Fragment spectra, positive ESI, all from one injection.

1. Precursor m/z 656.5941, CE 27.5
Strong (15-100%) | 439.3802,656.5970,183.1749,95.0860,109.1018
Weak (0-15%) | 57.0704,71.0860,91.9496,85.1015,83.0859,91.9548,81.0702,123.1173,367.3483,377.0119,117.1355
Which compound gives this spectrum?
Fragments with one fitting formula: 123.1173 C9H15+, 109.1018 C8H13+, 95.0860 C7H11+, 85.1015 C6H13+, 83.0859 C6H11+, 81.0702 C6H9+, 71.0860 C5H11+, 57.0704 C4H9+. Formula candidates: C43H78NO3+ 0.28. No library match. tR 16.3 min.

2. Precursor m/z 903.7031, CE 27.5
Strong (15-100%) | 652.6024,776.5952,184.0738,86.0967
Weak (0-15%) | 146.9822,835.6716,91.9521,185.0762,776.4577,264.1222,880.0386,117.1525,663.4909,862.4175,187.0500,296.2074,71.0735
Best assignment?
Likely the lipid PC O-46:7 (C54H96NO7P, [M+H]+). The selected precursor is its M+1 isotope peak. Estimated probability 0.80. The spectrum may be mixed. tR 15.6 min.

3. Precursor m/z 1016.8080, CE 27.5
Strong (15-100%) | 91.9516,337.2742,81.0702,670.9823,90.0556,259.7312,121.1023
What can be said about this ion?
Fragments with one fitting formula: 121.1023 C9H13+, 90.0556 C3H8NO2+, 81.0702 C6H9+. No confident formula. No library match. tR 19.4 min.

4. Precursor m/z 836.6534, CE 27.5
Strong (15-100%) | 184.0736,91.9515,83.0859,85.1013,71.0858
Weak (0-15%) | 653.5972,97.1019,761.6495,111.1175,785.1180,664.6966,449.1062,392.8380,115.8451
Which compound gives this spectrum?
Best ion formula, uncertain: C49H91NO7P+. A better scan would help confirm this. Estimated probability 0.70. tR 16.6 min.
Annotated peaks: 71.0858 C5H11+; 83.0859 C6H11+; 85.1013 C6H13+; 97.1019 C7H13+; 111.1175 C8H15+; 184.0736 C5H15NO4P+

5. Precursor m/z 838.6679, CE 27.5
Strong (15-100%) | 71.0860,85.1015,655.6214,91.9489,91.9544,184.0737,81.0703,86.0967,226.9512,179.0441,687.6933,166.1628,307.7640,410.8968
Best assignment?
Fragments with one fitting formula: 86.0967 C5H12N+, 85.1015 C6H13+, 81.0703 C6H9+, 71.0860 C5H11+. No confident formula. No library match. tR 17.9 min.

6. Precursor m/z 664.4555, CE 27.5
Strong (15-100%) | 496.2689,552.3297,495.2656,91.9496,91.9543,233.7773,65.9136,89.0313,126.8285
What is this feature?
Composition C42H64O4P+; not identified further. The selected precursor is its M+1 isotope peak. tR 19.6 min.

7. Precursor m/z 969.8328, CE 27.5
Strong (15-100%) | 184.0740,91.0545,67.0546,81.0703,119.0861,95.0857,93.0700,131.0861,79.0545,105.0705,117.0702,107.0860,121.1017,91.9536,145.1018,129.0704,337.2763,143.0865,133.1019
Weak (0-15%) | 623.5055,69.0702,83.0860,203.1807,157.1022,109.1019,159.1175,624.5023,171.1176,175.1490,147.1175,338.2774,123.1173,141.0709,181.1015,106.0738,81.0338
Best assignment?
Fragments with one fitting formula: 171.1176 C13H15+, 159.1175 C12H15+, 157.1022 C12H13+, 147.1175 C11H15+, 145.1018 C11H13+, 143.0865 C11H11+, 141.0709 C11H9+, 133.1019 C10H13+, 131.0861 C10H11+, 129.0704 C10H9+, 123.1173 C9H15+, 121.1017 C9H13+, 119.0861 C9H11+, 117.0702 C9H9+, 109.1019 C8H13+, 107.0860 C8H11+, 105.0705 C8H9+, 95.0857 C7H11+, 93.0700 C7H9+, 91.0545 C7H7+, 83.0860 C6H11+, 81.0703 C6H9+, 79.0545 C6H7+, 69.0702 C5H9+, 67.0546 C5H7+. No confident formula. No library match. The spectrum may be mixed. tR 19.5 min.

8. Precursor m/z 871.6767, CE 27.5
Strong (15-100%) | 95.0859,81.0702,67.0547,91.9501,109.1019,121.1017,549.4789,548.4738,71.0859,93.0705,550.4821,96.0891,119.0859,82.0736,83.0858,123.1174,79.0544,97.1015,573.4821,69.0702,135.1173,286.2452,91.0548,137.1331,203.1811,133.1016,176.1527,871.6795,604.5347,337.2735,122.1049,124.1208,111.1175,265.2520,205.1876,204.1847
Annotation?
Fragments with one fitting formula: 137.1331 C10H17+, 135.1173 C10H15+, 133.1016 C10H13+, 123.1174 C9H15+, 121.1017 C9H13+, 119.0859 C9H11+, 111.1175 C8H15+, 109.1019 C8H13+, 97.1015 C7H13+, 95.0859 C7H11+, 93.0705 C7H9+, 91.0548 C7H7+, 83.0858 C6H11+, 81.0702 C6H9+, 79.0544 C6H7+, 71.0859 C5H11+, 69.0702 C5H9+, 67.0547 C5H7+. No confident formula. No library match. The spectrum may be mixed. tR 19.5 min.

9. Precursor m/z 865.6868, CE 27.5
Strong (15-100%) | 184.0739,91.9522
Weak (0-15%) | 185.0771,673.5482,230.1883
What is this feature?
Best ion formula, uncertain: C51H95NO7P+. tR 15.6 min.

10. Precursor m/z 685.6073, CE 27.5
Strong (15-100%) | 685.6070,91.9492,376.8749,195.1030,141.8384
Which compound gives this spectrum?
Likely inorganic or metal-containing ion. Estimated probability 0.65. tR 19.1 min.

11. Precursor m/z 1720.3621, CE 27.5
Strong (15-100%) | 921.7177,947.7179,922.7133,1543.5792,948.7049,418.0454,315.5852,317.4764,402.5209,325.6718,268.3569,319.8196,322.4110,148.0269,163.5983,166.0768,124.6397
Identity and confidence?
Composition C110H184NaO12+; not identified further. Another ion of the same compound would help confirm this. Much of the strong signal is not assigned to this ion. tR 18.9 min.

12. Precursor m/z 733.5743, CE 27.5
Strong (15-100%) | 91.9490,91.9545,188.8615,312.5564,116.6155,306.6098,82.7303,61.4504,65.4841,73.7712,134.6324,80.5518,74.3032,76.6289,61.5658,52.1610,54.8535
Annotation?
Best ion formula, uncertain: C43H82KO6+. Another ion of the same compound would help confirm this. Much of the strong signal is not assigned to this ion. tR 18.8 min.

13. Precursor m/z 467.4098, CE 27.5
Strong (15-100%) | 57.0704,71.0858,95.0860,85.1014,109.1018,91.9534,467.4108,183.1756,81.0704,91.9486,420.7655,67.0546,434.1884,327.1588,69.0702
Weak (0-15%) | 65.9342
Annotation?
Best ion formula, uncertain: C29H55O4+. Class: Glycerolipids. Estimated probability 0.79. tR 17.7 min.
Annotated peaks: 57.0704 C4H9+; 67.0546 C5H7+; 69.0702 C5H9+; 71.0858 C5H11+; 81.0704 C6H9+; 85.1014 C6H13+; 95.0860 C7H11+; 109.1018 C8H13+; 183.1756 C12H23O+; 467.4108 precursor

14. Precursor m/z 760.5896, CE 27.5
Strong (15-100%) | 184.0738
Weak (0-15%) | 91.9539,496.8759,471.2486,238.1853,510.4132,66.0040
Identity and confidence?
Ion C42H83NO8P+, likely [M+H]+ of C42H82NO8P; structure open. A better scan would help confirm this. Estimated probability 0.74. tR 18.8 min.
Annotated peaks: 184.0738 C5H15NO4P+; 510.4132 C30H56NO5+

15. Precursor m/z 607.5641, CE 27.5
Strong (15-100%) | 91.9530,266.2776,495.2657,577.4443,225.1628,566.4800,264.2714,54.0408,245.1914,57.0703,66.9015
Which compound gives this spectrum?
Best ion formula, uncertain: C39H75O4+. Another ion of the same compound would help confirm this. Much of the strong signal is not assigned to this ion. tR 16.8 min.

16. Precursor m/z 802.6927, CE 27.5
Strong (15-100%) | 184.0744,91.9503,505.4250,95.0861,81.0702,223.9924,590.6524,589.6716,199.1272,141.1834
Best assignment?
Fragments with one fitting formula: 95.0861 C7H11+, 81.0702 C6H9+. No confident formula. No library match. tR 18.6 min.

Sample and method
Organism: Mus musculus
Acquired on: Thermo Q Exactive Orbitrap
Sample: treatment: dimethyl fumarate; material: blood plasma; medium: high-fat diet; sample source: Plasma; diet: HFD; chromatography: Reversed phase; Thermo Acclaim C30 (150 x 2.1mm,3um)
Title: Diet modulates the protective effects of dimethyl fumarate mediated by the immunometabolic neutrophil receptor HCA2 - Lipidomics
